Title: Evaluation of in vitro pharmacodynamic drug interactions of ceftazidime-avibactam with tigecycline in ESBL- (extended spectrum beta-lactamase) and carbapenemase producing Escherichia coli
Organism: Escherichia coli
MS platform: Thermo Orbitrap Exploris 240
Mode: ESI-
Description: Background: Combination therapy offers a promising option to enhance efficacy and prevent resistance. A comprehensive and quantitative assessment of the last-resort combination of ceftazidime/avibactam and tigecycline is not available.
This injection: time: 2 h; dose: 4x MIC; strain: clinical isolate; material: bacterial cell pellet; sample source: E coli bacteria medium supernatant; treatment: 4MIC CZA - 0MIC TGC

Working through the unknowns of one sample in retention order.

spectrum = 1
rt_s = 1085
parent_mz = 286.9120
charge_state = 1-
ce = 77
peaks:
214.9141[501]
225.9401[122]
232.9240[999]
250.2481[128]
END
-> Likely inorganic or metal-containing ion.

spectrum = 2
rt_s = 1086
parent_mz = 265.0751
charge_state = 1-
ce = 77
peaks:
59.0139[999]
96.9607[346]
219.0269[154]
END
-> C10H17O6S-; most likely C10H18O6S as [M-H]-. No structure assigned.
Peak assignments: 96.9607: HO4S-; 59.0139: C2H3O2-

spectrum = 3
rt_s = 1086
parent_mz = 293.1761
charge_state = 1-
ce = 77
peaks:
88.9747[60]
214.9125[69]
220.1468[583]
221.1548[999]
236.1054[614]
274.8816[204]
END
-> Tentative formulas, best first: C17H25O4- 0.88.

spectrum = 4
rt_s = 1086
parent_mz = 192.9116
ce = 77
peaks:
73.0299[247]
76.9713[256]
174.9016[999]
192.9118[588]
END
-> Likely inorganic or metal-containing ion. This scan alone may not settle the call.

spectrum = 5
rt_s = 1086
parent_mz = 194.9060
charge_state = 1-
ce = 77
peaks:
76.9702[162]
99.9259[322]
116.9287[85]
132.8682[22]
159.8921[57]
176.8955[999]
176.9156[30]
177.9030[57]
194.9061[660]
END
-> Likely inorganic or metal-containing ion.

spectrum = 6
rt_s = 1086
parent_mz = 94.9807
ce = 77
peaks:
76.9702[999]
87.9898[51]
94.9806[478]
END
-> CH3O3S-; most likely CH4O3S as [M-H]-. No structure assigned. This scan alone may not settle the call.
Peak assignments: 94.9806: CH3O3S- (precursor); 76.9702: CHO2S- loss of H2O
Chance of each structure for CH4O3S [M-H]-: Methanesulfonic acid, CS(=O)(=O)O (0.29); C=S(=O)(O)O (0.05); hydroxymethanesulfinic acid, O=S(O)CO (0.03); something else (0.63)

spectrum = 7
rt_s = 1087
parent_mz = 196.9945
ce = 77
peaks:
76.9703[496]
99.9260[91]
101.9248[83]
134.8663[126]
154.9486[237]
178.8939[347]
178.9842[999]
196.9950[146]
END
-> Likely inorganic or metal-containing ion.

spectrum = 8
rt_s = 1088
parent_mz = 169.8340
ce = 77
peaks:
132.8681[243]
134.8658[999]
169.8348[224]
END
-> Likely inorganic or metal-containing ion. This scan alone may not settle the call.

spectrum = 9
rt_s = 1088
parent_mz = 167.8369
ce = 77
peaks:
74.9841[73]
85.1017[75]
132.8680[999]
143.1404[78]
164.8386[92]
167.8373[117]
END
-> Likely inorganic or metal-containing ion.

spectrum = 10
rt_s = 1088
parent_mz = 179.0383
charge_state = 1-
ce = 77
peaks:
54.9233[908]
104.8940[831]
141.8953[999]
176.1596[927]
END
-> Ion formula probably C6H11O4S-. Much of the strong signal is not assigned to this ion.

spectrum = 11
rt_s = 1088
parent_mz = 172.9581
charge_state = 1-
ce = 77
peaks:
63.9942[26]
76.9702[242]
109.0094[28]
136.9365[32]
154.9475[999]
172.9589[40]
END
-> Ion formula probably C2H5O5S2-. This scan alone may not settle the call.
Peak assignments: 172.9589: C2H5O5S2- (precursor); 154.9475: C2H3O4S2- loss of H2O; 76.9702: CHO2S- loss of CH4O3S

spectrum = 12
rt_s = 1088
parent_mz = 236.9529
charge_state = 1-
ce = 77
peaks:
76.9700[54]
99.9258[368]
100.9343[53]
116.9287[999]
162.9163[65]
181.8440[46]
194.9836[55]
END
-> Likely inorganic or metal-containing ion. This scan alone may not settle the call.

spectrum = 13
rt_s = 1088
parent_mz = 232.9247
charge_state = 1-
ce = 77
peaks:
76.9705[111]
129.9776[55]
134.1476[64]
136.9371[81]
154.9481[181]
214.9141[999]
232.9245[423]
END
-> Likely inorganic or metal-containing ion.

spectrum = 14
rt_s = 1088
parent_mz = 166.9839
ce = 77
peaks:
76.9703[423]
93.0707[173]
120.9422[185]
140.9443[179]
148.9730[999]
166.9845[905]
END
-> Ion formula probably C4H7O3S2-.
Peak assignments: 166.9845: C4H7O3S2- (precursor); 148.9730: C4H5O2S2- loss of H2O; 120.9422: C2HO2S2- loss of C2H6O; 76.9703: CHO2S- loss of C3H6OS
Chance of each structure for C4H8O3S2 [M-H]-: 2,3-bis(sulfanyl)oxolane-2,4-diol, OC1COC(O)(S)C1S (0.10); something else (0.90)

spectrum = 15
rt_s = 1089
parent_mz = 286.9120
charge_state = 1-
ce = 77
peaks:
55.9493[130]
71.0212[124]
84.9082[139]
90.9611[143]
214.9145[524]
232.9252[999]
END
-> Likely inorganic or metal-containing ion.

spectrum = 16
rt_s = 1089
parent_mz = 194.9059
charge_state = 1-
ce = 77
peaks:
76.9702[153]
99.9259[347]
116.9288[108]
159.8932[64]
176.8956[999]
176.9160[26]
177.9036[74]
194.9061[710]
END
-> Likely inorganic or metal-containing ion.

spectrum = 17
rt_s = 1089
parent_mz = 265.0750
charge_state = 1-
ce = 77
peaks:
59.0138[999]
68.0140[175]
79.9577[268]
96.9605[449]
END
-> Ion formula probably C10H17O6S-. This scan alone may not settle the call.
Peak assignments: 96.9605: HO4S-; 59.0138: C2H3O2-

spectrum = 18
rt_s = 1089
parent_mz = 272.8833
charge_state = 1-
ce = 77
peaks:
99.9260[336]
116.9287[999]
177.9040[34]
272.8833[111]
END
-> Likely inorganic or metal-containing ion. This scan alone may not settle the call.

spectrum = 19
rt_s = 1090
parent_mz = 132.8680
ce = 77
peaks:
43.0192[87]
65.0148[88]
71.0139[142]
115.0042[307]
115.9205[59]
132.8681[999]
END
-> Unknown. The spectrum may be mixed.

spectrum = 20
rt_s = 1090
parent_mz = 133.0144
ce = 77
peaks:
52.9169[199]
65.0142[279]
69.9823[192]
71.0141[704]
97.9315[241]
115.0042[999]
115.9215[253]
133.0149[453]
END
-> The ion is C4H5O5-. This scan alone may not settle the call. The spectrum may be mixed.
Peak assignments: 133.0149: C4H5O5- (precursor); 115.0042: C4H3O4- loss of H2O; 71.0141: C3H3O2- loss of CH2O3

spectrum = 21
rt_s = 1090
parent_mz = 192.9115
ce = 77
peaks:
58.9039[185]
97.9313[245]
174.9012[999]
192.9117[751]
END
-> Likely inorganic or metal-containing ion. This scan alone may not settle the call.

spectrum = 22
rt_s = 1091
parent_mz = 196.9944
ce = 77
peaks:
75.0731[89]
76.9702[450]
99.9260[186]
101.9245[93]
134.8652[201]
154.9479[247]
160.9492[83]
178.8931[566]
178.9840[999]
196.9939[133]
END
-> Likely inorganic or metal-containing ion.
